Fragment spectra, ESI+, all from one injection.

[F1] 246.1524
(55.018, 76) C3H3O+
(55.055, 133) C4H7+
(57.070, 90) C4H9+ (*CCCC)
(58.995, 226) C2H3S+
(67.055, 327) C5H7+
(69.070, 388) C5H9+
(76.022, 222) C2H6NS+
(81.070, 624) C6H9+
(83.086, 233) C6H11+
(86.990, 197) C3H3OS+
(87.026, 497) C4H7S+
(88.022, 51) C3H6NS+
(88.039, 62) C3H6NO2+
(97.101, 48) C7H13+
(99.026, 37)
(101.042, 211) C5H9S+
(105.001, 130) C3H5O2S+
(115.058, 43) C6H11S+
(116.053, 138) C5H10NS+
(123.117, 118) C9H15+
(142.159, 1000) C9H20N+
(143.163, 57)
(157.105, 71) C9H17S+ loss of C3H7NO2
(183.120, 62) C11H19S+ loss of CH5NO2
(200.147, 438) C11H22NS+ loss of CH2O2
(229.126, 884) C12H21O2S+ loss of NH3
(230.129, 67)
(246.152, 729) precursor
Annotation: [M+H]+ of C12H23NO2S, probably 2-octyl-1,3-thiazolidine-4-carboxylic acid, CCCCCCCCC1NC(C(=O)O)CS1. Class: Carboxylic acids and derivatives. RT = 261 s.
Possible structures for C12H23NO2S [M+H]+ (probability): 2-octyl-1,3-thiazolidine-4-carboxylic acid, CCCCCCCCC1NC(C(=O)O)CS1, p=0.70 | none of these, p=0.30

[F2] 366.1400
(101.060, 136) C5H9O2+
(126.055, 64) C6H8NO2+
(138.055, 1000) C7H8NO2+
(138.958, 36)
(139.058, 36)
(168.066, 235) C8H10NO3+
(204.086, 50) C8H14NO5+
Annotation: [M+H-H2O]+ of C14H25NO11; a weak lead is Gal.beta.1-4GlcNAc, CC(=O)NC1C(O)OC(CO)C(OC2OC(CO)C(O)C(O)C2O)C1O or something close to it. Class: Organooxygen compounds. RT = 264 s.
Possible structures for C14H25NO11 [M+H-H2O]+ (probability): Gal.beta.1-4GlcNAc, CC(=O)NC1C(O)OC(CO)C(OC2OC(CO)C(O)C(O)C2O)C1O, p=0.65 | Glycan Lacto-N-biose, CC(=O)NC1C(O)OC(CO)C(O)C1OC1OC(CO)C(O)C(O)C1O, p=0.06 | none of these, p=0.29

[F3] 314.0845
(85.028, 977) C4H5O2+
(156.088, 80)
(182.042, 109) C6H9NNaO4+
(314.084, 1000) precursor
Annotation: Ion formula probably C11H17NNaO8+. RT = 265 s.
Possible structures for C11H17NO8 [M+Na]+ (probability): 5-N-Acetyl-2-deoxy-2,3-didehydro-neuraminic acid, CC(=O)NC1C(O)C=C(C(=O)O)OC1C(O)C(O)CO, p=0.39 | none of these, p=0.61

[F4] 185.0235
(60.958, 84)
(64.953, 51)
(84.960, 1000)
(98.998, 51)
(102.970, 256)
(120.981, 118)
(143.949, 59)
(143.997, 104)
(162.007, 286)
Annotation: Likely calcium adduct ion: CaC5H9N2O3+. RT = 267 s

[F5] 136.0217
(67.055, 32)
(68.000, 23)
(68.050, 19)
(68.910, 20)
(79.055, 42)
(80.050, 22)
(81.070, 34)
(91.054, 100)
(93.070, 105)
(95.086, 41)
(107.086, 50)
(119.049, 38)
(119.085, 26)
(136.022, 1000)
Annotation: Ion formula probably C7H6NS+. RT = 268 s

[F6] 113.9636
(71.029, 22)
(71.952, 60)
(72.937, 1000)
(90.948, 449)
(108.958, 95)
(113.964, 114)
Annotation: Likely iron adduct ion: FeC2H4NO+. RT = 278 s

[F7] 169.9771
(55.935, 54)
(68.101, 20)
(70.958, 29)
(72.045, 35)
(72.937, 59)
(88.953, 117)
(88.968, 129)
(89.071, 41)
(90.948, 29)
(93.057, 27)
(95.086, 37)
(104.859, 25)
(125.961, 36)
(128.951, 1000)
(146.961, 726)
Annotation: Reads as inorganic or metal-containing ion. RT = 283 s

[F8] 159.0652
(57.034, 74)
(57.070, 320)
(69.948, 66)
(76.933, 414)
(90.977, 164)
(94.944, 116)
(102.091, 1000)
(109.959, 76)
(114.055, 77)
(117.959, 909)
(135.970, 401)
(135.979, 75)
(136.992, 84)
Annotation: Reads as inorganic or metal-containing ion. A better scan would help confirm this. RT = 283 s

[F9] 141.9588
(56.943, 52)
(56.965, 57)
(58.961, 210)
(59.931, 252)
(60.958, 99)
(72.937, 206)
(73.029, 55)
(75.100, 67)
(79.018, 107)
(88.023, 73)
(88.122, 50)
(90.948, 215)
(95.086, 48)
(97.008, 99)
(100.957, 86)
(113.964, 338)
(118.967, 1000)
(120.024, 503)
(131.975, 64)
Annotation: Reads as inorganic or metal-containing ion. RT = 283 s

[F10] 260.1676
(55.018, 55) C3H3O+
(55.055, 220) C4H7+
(57.070, 41) C4H9+
(58.995, 215) C2H3S+
(67.055, 210) C5H7+
(69.070, 294) C5H9+
(76.022, 279) C2H6NS+
(81.070, 543) C6H9+
(83.086, 292) C6H11+
(86.990, 237) C3H3OS+
(87.026, 496) C4H7S+
(88.039, 52) C3H6NO2+
(88.075, 41) C4H10NO+
(95.086, 509) C7H11+
(97.101, 147) C7H13+
(101.042, 229) C5H9S+
(105.001, 122) C3H5O2S+
(106.086, 51) C4H12NO2+
(116.053, 75) C5H10NS+
(137.132, 61) C10H17+
(141.000, 48)
(156.175, 1000) C10H22N+
(171.120, 74) C10H19S+ loss of C3H7NO2
(214.162, 491) C12H24NS+ loss of CH2O2
(219.048, 58)
(243.141, 933) C13H23O2S+ loss of NH3
(244.146, 36)
(260.168, 912) precursor
Annotation: [M+H]+ of C13H25NO2S; best candidate, uncertain: 2-nonyl-1,3-thiazolidine-4-carboxylic acid, CCCCCCCCCC1NC(C(=O)O)CS1. Class: Carboxylic acids and derivatives. RT = 284 s.
Possible structures for C13H25NO2S [M+H]+ (probability): 2-nonyl-1,3-thiazolidine-4-carboxylic acid, CCCCCCCCCC1NC(C(=O)O)CS1, p=0.58 | none of these, p=0.42

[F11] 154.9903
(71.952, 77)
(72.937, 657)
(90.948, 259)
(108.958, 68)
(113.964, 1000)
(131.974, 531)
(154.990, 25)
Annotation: Reads as inorganic or metal-containing ion. RT = 284 s

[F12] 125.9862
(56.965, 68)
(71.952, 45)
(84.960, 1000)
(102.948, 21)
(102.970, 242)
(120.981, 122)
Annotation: Likely calcium adduct ion: CaC3H4NO2+. RT = 287 s

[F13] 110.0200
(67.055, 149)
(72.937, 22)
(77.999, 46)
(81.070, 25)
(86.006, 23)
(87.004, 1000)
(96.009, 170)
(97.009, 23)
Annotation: Likely magnesium adduct ion: MgC2H4N3O+. A better scan would help confirm this. RT = 287 s

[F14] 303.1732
(55.055, 46) C4H7+
(57.070, 43) C4H9+
(67.055, 59) C5H7+
(69.070, 244) C5H9+
(81.070, 214) C6H9+
(83.086, 144) C6H11+
(84.045, 66) C4H6NO+
(84.960, 62)
(87.026, 216) C4H7S+
(101.042, 50) C5H9S+
(107.085, 41) C8H11+
(112.039, 81) C5H6NO2+
(116.016, 171) C4H6NOS+
(116.053, 151) C5H10NS+
(130.050, 150) C5H8NO3+
(142.160, 356) C9H20N+
(144.011, 69) C5H6NO2S+
(150.113, 38)
(150.992, 41)
(157.105, 60) C9H17S+
(162.022, 197) C5H8NO3S+
(180.102, 55) C10H14NO2+
(183.120, 159) C11H19S+
(200.146, 1000) C11H22NS+
(200.165, 764) C11H22NO2+
(249.885, 46)
(286.147, 392) C14H24NO3S+ loss of NH3
(303.173, 572) precursor
Annotation: [M+H]+ of C14H26N2O3S; probably 2-[(2-octyl-1,3-thiazolidine-4-carbonyl)amino]acetic acid, CCCCCCCCC1NC(C(=O)NCC(=O)O)CS1 or a near isomer. Class: Carboxylic acids and derivatives. RT = 288 s.
Possible structures for C14H26N2O3S [M+H]+ (probability): 2-[(2-octyl-1,3-thiazolidine-4-carbonyl)amino]acetic acid, CCCCCCCCC1NC(C(=O)NCC(=O)O)CS1, p=0.72 | none of these, p=0.28

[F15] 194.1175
(58.066, 199) C3H8N+
(70.942, 15)
(71.952, 242)
(107.049, 33) C7H7O+ loss of C4H9NO
(109.101, 29) C8H13+ loss of C3H3NO2
(111.080, 14)
(111.968, 106)
(112.978, 69)
(129.979, 66)
(130.989, 88)
(135.044, 695) C8H7O2+ loss of C3H9N
(148.977, 17)
(194.118, 1000) precursor
Annotation: C11H16NO2+; most likely C11H16NO2 as [M]+. No structure assigned. RT = 290 s.
Possible structures for C11H16NO2 [M]+ (probability): (4-carboxyphenyl)methyl-trimethylazanium, C[N+](C)(C)Cc1ccc(C(=O)O)cc1, p=0.48 | (3-carboxyphenyl)methyl-trimethylazanium, C[N+](C)(C)Cc1cccc(C(=O)O)c1, p=0.03 | none of these, p=0.49

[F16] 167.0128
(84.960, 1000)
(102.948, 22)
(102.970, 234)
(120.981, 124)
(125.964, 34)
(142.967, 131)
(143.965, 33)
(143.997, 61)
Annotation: Reads as inorganic or metal-containing ion. RT = 294 s

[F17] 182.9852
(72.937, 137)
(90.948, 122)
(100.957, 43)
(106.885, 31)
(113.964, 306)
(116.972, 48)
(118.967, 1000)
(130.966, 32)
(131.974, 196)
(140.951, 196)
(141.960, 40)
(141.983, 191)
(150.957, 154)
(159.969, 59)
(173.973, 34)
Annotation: Reads as inorganic or metal-containing ion. RT = 295 s

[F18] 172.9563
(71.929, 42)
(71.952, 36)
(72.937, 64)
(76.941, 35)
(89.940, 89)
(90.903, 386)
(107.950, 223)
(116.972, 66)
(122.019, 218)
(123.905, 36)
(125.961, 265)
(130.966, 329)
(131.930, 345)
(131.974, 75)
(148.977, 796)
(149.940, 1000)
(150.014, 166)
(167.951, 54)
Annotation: Reads as inorganic or metal-containing ion. RT = 299 s

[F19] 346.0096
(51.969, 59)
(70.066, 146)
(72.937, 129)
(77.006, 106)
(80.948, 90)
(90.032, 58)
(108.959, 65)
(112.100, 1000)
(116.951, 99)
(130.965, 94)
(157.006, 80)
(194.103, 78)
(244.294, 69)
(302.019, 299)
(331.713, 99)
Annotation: Losses from the precursor: CO2 to 302.019. Fragments with one fitting formula: 70.066 C4H8N+. RT = 308 s

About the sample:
Source: Homo sapiens
Acquired on: Q Exactive
Run details: material: blood plasma; sampling clock time: 23:15; time: Visit2; extract: methanol-water (4:1); clinical group: sleep deprivation; method: C18 positive mode Q Exactive
Data set: ONR Primary - Human-Plasma
